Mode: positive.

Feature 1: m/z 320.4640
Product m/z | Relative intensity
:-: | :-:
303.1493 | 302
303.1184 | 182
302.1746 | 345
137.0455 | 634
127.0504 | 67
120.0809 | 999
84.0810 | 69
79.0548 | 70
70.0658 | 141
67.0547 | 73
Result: Small ions: 120.0809 C8H10N+, 84.0810 C5H10N+, 79.0548 C6H7+, 70.0658 C4H8N+, 67.0547 C5H7+. Elutes at 3.5 min.

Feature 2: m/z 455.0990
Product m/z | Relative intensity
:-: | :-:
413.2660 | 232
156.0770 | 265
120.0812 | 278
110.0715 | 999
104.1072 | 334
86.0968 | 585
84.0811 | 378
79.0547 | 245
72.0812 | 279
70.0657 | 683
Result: Small ions: 120.0812 C8H10N+, 104.1072 C5H14NO+, 86.0968 C5H12N+, 84.0811 C5H10N+, 79.0547 C6H7+, 72.0812 C4H10N+, 70.0657 C4H8N+. Elutes at 3.5 min.

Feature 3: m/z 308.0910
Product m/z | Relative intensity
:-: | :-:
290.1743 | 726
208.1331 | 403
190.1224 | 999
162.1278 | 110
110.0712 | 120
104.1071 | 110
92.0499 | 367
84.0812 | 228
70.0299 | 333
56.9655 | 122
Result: Ion formula probably C17H11N5Na+. This scan alone may not settle the call. Elutes at 3.4 min.

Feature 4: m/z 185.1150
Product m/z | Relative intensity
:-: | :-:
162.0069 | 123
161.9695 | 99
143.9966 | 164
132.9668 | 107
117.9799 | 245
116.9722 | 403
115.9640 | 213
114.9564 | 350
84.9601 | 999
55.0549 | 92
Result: Likely inorganic or metal-containing ion. This scan alone may not settle the call. Confidence 0.78. Elutes at 3.5 min.

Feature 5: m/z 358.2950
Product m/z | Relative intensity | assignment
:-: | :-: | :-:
342.1691 | 216 | 
340.1758 | 314 | 
314.0975 | 188 | 
298.1649 | 235 | 
128.0707 | 999 | C6H10NO2+
104.1072 | 247 | C5H14NO+
86.0968 | 111 | C5H12N+
82.0654 | 326 | C5H8N+
70.0657 | 316 | C4H8N+
55.0549 | 186 | C4H7+
Result: Ion formula probably C20H40NO4+. This scan alone may not settle the call. Confidence 0.77. Elutes at 3.4 min.

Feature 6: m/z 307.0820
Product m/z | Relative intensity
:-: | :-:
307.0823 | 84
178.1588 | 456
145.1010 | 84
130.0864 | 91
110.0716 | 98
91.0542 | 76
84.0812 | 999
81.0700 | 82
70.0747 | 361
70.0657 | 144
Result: Ion formula probably C16H11N4O3+. The call may need more than this one scan. Elutes at 3.4 min.

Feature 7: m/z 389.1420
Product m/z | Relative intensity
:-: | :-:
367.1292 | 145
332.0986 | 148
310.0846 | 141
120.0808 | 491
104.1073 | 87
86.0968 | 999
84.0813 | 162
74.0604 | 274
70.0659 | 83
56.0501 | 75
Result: Small ions: 104.1073 C5H14NO+, 86.0968 C5H12N+, 84.0813 C5H10N+, 74.0604 C3H8NO+, 70.0659 C4H8N+, 56.0501 C3H6N+. Elutes at 3.5 min.

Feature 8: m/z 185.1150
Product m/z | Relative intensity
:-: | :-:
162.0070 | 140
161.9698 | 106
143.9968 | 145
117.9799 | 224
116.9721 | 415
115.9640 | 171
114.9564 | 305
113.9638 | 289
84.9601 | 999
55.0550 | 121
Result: Likely inorganic or metal-containing ion. This scan alone may not settle the call. Confidence 0.78. Elutes at 3.5 min.

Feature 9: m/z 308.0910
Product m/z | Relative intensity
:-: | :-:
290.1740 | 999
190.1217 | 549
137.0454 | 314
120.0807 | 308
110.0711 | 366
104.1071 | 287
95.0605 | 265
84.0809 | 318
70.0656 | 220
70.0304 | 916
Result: Ion formula probably C17H11N5Na+. This scan alone may not settle the call. Elutes at 3.5 min.

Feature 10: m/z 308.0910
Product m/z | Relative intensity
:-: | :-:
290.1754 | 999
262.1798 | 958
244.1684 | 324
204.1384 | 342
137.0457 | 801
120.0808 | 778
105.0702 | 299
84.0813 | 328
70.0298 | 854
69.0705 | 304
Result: Ion formula probably C17H11N5Na+. This scan alone may not settle the call. Elutes at 3.5 min.

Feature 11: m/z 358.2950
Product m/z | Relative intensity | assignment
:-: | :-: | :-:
340.1751 | 421 | 
184.0730 | 136 | 
132.0656 | 131 | C5H10NO3+
128.0707 | 999 | C6H10NO2+
110.0715 | 124 | 
82.0657 | 284 | C5H8N+
81.0704 | 74 | C6H9+
79.0547 | 123 | C6H7+
70.0658 | 171 | C4H8N+
67.0549 | 131 | C5H7+
Result: Ion formula probably C20H40NO4+. This scan alone may not settle the call. Confidence 0.77. Elutes at 3.5 min.

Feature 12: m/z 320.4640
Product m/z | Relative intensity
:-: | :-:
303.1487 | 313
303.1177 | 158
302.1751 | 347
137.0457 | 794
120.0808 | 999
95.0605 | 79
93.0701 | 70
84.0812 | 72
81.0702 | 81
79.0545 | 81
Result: Small ions: 95.0605 C5H7N2+, 93.0701 C7H9+, 84.0812 C5H10N+, 81.0702 C6H9+, 79.0545 C6H7+. Elutes at 3.4 min.

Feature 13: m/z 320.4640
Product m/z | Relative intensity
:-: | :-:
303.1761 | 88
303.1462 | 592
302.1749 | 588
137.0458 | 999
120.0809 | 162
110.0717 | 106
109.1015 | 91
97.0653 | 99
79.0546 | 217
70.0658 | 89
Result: Small ions: 120.0809 C8H10N+, 109.1015 C8H13+, 79.0546 C6H7+, 70.0658 C4H8N+. Elutes at 3.5 min.

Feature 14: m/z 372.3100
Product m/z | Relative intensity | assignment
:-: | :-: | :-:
355.1850 | 432 | 
274.1446 | 138 | 
184.0732 | 283 | 
147.0760 | 999 | 
130.0499 | 803 | C5H8NO3+
110.0714 | 152 | 
107.0494 | 147 | C7H7O+
104.1073 | 160 | C5H14NO+
93.0703 | 154 | C7H9+
84.0448 | 701 | C4H6NO+
Result: Ion formula probably C21H42NO4+. The call may need more than this one scan. Confidence 0.69. Elutes at 3.5 min.

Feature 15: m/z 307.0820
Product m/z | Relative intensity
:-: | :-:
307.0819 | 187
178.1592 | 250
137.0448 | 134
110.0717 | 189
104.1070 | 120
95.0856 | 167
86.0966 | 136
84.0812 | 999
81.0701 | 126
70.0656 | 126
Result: Ion formula probably C16H11N4O3+. The call may need more than this one scan. Elutes at 3.5 min.

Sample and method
Organism or sample type: Papio
Mass spectrometer: Q Exactive
Preparation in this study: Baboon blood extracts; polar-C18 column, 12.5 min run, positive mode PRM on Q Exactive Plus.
Material: blood
Method: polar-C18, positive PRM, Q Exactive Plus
Title: Massive UTEP BB Pos PRM 04192019
MassIVE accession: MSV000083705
